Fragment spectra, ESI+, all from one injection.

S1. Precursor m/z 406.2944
strong (>30%): 136.076 [C8H10NO+] 179.070 [C10H11O3+] 196.097 [C10H14NO3+]
medium (5-30%): 137.060 [C8H9O2+]
weak (<5%): 119.049
Annotation?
Likely methyl 3-(4-hydroxyphenyl)-2-(tetradecanoylamino)propanoate, CCCCCCCCCCCCCC(=O)NC(Cc1ccc(O)cc1)C(=O)OC or a close isomer (C24H39NO4, [M+H]+). Class: Carboxylic acids and derivatives. Retention 7.5 min.
Structure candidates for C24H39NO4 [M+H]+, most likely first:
methyl 3-(4-hydroxyphenyl)-2-(tetradecanoylamino)propanoate, CCCCCCCCCCCCCC(=O)NC(Cc1ccc(O)cc1)C(=O)OC (0.72)
CCCCCCC(CCCCCC)C(=O)NC(Cc1ccc(O)cc1)C(=O)OC (0.04)
other (0.24)

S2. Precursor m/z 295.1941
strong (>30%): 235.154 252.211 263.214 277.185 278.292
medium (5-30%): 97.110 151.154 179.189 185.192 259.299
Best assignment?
Tentative composition C14H31O4S+. Retention 9.2 min.

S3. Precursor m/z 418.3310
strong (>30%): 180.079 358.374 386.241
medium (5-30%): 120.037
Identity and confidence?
Tentative composition C26H44NO3+. Retention 11.2 min.

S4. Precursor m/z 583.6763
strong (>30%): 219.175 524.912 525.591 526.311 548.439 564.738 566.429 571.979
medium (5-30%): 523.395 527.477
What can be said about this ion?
Unassigned. Retention 12.0 min.

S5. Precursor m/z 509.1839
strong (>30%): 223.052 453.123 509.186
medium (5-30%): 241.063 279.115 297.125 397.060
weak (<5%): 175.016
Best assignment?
Reads as metal adduct ion. Retention 12.2 min.

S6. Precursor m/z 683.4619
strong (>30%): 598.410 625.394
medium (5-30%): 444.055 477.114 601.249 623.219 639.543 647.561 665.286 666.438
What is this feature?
Formula candidates: C33H68N2O10P+ (score 0.19, explains 41%); C40H63N2O7+ (score 0.12, explains 41%). Neutral losses: NH3 to 666.438. Retention 12.7 min.

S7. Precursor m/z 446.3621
strong (>30%): 180.101 [C10H14NO2+] 414.324
medium (5-30%): 120.099 386.286
What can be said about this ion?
Tentative composition C28H48NO3+. Retention 13.5 min.
Structure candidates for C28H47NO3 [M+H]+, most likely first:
2-(octadecanoylamino)-4-phenylbutanoic acid, CCCCCCCCCCCCCCCCCC(=O)NC(CCc1ccccc1)C(=O)O (0.20)
other (0.80)

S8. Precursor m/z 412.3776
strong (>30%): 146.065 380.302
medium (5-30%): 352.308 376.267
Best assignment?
Composition C25H50NO3+; not identified further. A better scan would help confirm this. Some main peaks are unassigned, so the spectrum may be mixed. Retention 13.9 min.

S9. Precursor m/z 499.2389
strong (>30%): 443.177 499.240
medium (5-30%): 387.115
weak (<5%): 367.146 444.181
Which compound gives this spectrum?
Formula candidates: C34H31N2O2+ (score 0.10, explains 100%). Neutral losses: C4H8 to 443.177. Retention 16.6 min.

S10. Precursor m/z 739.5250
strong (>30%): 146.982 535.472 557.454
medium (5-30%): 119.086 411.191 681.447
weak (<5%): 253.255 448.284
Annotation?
Formula candidates: C40H77NaO8P+ (score 0.10, explains 77%). Fragments with one fitting formula: 119.086 C9H11+. Retention 17.4 min.

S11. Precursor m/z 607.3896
strong (>30%): 495.266 [C30H40O4P+]
medium (5-30%): 439.203 [C26H32O4P+] 551.329 [C34H48O4P+ (loss of C4H8)]
What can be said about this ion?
C38H56O4P+; most likely C38H55O4P as [M+H]+. No structure assigned. Retention 19.0 min.
Structure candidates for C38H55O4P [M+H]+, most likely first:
CC(C)(C)c1ccc(OP(=O)(Oc2ccc(C(C)(C)C)cc2C(C)(C)C)Oc2ccc(C(C)(C)C)cc2C(C)(C)C)cc1 (in silico) (0.16)
(2-tert-butylphenyl) bis(2,4-ditert-butylphenyl) phosphate, CC(C)(C)c1ccc(OP(=O)(Oc2ccccc2C(C)(C)C)Oc2ccc(C(C)(C)C)cc2C(C)(C)C)c(C(C)(C)C)c1 (0.04)
other (0.80)

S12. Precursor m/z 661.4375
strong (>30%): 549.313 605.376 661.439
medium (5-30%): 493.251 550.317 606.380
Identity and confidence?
Formula candidates: C42H62O4P+ (score 0.16, explains 95%). Neutral losses: C4H8 to 605.376. Retention 19.6 min.

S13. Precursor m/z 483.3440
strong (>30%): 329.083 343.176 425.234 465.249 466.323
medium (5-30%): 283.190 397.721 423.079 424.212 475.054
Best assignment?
Tentative composition C29H48NaO4+. Another ion of the same compound would help confirm this. Retention 34.0 min.

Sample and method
Instrument: LTQ Velos ETD
Study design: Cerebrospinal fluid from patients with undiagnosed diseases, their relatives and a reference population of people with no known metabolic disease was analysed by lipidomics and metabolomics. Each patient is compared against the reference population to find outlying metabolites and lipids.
Method: LC-MS/MS lipidomics, positive mode
Run type: pooled QC
Dataset: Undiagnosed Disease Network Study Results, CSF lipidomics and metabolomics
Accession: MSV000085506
